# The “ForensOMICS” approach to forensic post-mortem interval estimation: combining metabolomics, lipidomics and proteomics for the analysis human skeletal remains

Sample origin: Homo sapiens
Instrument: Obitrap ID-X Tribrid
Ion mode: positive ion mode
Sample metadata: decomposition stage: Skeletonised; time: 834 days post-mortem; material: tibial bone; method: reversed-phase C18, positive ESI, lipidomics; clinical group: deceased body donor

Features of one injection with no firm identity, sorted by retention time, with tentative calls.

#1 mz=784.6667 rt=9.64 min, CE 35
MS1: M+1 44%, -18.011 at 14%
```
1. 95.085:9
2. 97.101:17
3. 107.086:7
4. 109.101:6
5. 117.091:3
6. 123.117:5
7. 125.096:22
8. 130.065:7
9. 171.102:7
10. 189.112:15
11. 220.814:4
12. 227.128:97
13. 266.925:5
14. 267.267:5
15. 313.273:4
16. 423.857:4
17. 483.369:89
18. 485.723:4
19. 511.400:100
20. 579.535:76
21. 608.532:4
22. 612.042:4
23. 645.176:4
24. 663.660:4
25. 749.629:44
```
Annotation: Tentative composition C46H90NO8+.
Annotated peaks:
95.085 = C7H11+
97.101 = C7H13+
107.086 = C8H11+
109.101 = C8H13+
123.117 = C9H15+
125.096 = C8H13O+
171.102 = C9H15O3+
189.112 = C9H17O4+
227.128 = C12H19O4+
313.273 = C19H37O3+
483.369 = C28H51O6+
511.400 = C30H55O6+
579.535 = C37H71O4+
749.629 = C46H85O7+ loss of H2O + NH3

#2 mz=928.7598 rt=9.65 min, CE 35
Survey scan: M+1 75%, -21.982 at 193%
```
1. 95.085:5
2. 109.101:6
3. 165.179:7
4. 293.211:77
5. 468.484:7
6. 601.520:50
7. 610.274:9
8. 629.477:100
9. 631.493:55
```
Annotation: Tentative composition C57H102NO8+.
Annotated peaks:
95.085 = C7H11+
109.101 = C8H13+
293.211 = C18H29O3+
601.520 = C39H69O4+
629.477 = C39H65O6+
631.493 = C39H67O6+

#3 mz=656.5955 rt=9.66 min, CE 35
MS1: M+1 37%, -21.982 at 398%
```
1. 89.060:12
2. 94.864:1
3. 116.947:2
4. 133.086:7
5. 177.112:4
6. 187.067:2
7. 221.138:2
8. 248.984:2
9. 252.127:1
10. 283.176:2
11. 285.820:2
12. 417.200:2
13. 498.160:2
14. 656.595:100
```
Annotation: Likely the lipid Cer 41:2;O2 (C41H79NO3, [M+Na]+). Another ion of the same compound would help confirm this. (p = 0.89)

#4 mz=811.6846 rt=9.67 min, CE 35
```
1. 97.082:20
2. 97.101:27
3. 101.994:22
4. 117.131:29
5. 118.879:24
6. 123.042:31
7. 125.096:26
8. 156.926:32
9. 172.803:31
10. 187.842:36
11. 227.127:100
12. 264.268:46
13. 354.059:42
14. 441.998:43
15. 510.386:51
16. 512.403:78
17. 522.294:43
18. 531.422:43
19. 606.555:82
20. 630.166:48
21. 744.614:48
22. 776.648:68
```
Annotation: Tentative composition C48H92NO8+. What was isolated is the M+1 isotope of that ion.

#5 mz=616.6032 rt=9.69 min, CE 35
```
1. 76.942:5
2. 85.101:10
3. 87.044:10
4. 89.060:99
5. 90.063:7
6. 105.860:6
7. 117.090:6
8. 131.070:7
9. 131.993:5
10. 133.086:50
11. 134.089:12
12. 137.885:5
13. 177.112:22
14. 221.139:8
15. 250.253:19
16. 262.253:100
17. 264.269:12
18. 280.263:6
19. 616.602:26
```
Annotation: Tentative composition C41H78NO2+. Another ion of the same compound would help confirm this. (p = 0.73) The spectrum may be mixed.
Annotated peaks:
85.101 = C6H13+
87.044 = C4H7O2+
117.090 = C6H13O2+
250.253 = C17H32N+
262.253 = C18H32N+
264.269 = C18H34N+
280.263 = C18H34NO+
616.602 = C41H78NO2+ precursor

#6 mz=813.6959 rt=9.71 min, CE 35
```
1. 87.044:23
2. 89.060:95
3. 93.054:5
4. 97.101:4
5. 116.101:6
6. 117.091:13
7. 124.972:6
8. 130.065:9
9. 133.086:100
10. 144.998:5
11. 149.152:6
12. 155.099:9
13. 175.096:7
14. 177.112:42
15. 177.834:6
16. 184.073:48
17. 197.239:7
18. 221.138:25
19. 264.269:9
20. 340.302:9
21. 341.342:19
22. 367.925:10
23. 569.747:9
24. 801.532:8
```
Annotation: Fragments with one fitting formula: 130.065 C9H8N+, 117.091 C6H13O2+, 89.060 C4H9O2+, 87.044 C4H7O2+. No confident formula. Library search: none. The spectrum may be mixed.

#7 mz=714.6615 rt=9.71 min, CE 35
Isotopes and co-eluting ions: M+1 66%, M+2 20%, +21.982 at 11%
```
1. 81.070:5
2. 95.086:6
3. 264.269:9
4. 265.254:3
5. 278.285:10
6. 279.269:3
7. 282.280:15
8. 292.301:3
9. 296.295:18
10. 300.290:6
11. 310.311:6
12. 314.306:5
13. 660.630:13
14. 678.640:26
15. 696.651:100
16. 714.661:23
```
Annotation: A weak lead: Cer 43:0;O5, C43H87NO6, [M+H]+. (p = 0.56).
Annotated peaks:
81.070 = C6H9+
95.086 = C7H11+
264.269 = C18H34N+
278.285 = C19H36N+
282.280 = C18H36NO+
296.295 = C19H38NO+
300.290 = C18H38NO2+
310.311 = C20H40NO+
314.306 = C19H40NO2+
660.630 = C43H82NO3+ loss of 3 H2O
678.640 = C43H84NO4+ loss of 2 H2O
696.651 = C43H86NO5+ loss of H2O
714.661 = C43H88NO6+ precursor

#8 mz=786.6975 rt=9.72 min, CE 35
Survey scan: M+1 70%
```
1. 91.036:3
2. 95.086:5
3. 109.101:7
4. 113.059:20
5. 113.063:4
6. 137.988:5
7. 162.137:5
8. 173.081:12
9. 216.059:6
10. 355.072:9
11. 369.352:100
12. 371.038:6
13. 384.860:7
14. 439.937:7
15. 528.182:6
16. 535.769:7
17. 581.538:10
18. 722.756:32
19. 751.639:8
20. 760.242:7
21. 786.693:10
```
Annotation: Tentative composition C50H92NO5+. This scan alone may not settle the call. (p = 0.75).
Annotated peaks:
95.086 = C7H11+
109.101 = C8H13+
113.059 = C6H9O2+
173.081 = C8H13O4+
369.352 = C27H45+
786.693 = C50H92NO5+ precursor

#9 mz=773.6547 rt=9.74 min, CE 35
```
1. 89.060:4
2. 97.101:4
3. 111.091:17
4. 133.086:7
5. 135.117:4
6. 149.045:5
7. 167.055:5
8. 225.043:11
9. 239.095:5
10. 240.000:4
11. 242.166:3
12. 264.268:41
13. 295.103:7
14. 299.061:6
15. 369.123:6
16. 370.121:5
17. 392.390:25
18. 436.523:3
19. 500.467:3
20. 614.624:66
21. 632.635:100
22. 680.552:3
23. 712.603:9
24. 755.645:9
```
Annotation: A weak lead: PE-Cer 42:1;O2, C44H89N2O6P, [M+H]+. (p = 0.69) The spectrum may be mixed.
Annotated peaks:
111.091 = C6H11N2+
264.268 = C18H34N+
392.390 = C26H50NO+
614.624 = C42H80NO+ loss of C2H10NO5P
632.635 = C42H82NO2+ loss of C2H8NO4P
712.603 = C42H83NO5P+ loss of C2H7NO
755.645 = C44H88N2O5P+ loss of H2O

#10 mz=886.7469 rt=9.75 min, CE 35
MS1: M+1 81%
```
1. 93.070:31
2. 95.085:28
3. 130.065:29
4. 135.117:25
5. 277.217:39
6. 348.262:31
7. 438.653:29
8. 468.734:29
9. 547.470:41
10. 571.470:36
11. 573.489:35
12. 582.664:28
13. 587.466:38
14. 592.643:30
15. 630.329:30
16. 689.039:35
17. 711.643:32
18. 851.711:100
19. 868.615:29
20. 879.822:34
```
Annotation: Tentative composition C55H100NO7+. This scan alone may not settle the call. (p = 0.83).
Annotated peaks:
93.070 = C7H9+
95.085 = C7H11+
135.117 = C10H15+
277.217 = C18H29O2+
547.470 = C35H63O4+
571.470 = C37H63O4+
573.489 = C37H65O4+
587.466 = C37H63O5+
851.711 = C55H95O6+ loss of H2O + NH3

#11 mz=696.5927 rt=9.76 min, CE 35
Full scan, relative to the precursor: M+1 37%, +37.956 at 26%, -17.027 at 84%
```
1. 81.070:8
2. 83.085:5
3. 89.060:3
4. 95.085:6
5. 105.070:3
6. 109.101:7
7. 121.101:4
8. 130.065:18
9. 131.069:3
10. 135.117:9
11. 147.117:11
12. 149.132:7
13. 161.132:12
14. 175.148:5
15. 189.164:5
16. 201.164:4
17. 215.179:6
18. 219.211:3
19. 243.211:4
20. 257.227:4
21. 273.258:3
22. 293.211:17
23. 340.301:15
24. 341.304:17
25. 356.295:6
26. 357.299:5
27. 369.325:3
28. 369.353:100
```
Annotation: Likely the lipid CE 18:3;O2 (C45H74O4, [M+NH4]+). (p = 0.71).
Annotated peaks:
81.070 = C6H9+
83.085 = C6H11+
95.085 = C7H11+
109.101 = C8H13+
135.117 = C10H15+
147.117 = C11H15+
149.132 = C11H17+
161.132 = C12H17+
175.148 = C13H19+
189.164 = C14H21+
215.179 = C16H23+
293.211 = C18H29O3+
340.301 = C24H38N+
341.304 = C21H41O3+
356.295 = C24H38NO+
357.299 = C21H41O4+
369.353 = C27H45+

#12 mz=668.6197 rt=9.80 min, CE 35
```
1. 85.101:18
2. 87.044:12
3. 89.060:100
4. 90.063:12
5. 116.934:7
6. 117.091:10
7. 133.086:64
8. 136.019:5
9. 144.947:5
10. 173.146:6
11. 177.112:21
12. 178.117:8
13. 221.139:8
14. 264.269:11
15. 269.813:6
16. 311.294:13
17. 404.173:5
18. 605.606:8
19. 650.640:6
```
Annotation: Tentative composition C41H82NO5+. (p = 0.53) The spectrum may be mixed.
Annotated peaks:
85.101 = C6H13+
87.044 = C4H7O2+
117.091 = C6H13O2+
264.269 = C18H34N+
311.294 = C20H39O2+

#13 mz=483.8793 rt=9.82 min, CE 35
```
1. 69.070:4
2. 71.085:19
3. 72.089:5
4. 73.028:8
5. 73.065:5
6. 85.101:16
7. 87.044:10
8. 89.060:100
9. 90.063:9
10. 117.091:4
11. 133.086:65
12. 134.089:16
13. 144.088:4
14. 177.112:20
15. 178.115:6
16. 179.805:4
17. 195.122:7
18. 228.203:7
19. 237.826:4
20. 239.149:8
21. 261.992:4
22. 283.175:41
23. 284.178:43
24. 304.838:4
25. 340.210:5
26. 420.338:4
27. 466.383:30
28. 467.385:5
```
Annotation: Fragments with one fitting formula: 89.060 C4H9O2+, 87.044 C4H7O2+, 85.101 C6H13+, 73.028 C3H5O2+, 71.085 C5H11+. No confident formula. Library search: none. The spectrum may be mixed.

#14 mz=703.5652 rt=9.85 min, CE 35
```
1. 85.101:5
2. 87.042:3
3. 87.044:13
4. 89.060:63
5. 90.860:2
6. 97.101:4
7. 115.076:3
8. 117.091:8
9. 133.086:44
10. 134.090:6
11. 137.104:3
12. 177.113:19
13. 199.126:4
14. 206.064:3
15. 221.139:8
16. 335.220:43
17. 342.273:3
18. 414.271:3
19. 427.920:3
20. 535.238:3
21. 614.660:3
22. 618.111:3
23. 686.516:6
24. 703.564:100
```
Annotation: Tentative composition C45H76NaO4+. Another ion of the same compound would help confirm this. (p = 0.73) The spectrum may be mixed.
Annotated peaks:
85.101 = C6H13+
87.044 = C4H7O2+
97.101 = C7H13+
115.076 = C6H11O2+
117.091 = C6H13O2+
335.220 = C20H31O4+
703.564 = C45H76NaO4+ precursor

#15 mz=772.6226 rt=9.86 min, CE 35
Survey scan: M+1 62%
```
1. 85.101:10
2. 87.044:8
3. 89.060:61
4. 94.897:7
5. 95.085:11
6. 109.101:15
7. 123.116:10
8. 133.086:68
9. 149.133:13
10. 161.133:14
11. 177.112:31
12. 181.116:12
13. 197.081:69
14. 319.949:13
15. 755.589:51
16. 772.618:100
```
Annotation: Fragments with one fitting formula: 161.133 C12H17+, 149.133 C11H17+, 123.116 C9H15+, 109.101 C8H13+, 95.085 C7H11+, 89.060 C4H9O2+, 87.044 C4H7O2+, 85.101 C6H13+. No confident formula. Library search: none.

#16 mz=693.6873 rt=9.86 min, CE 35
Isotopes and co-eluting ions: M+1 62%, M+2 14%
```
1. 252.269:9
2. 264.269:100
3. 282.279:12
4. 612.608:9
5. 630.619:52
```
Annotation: A weak lead: Cer 44:2;O2, C44H85NO3, [M+NH4]+. (p = 0.66).
Annotated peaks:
252.269 = C17H34N+
264.269 = C18H34N+
282.279 = C18H36NO+
612.608 = C42H78NO+ loss of C2H11NO2
630.619 = C42H80NO2+ loss of C2H9NO
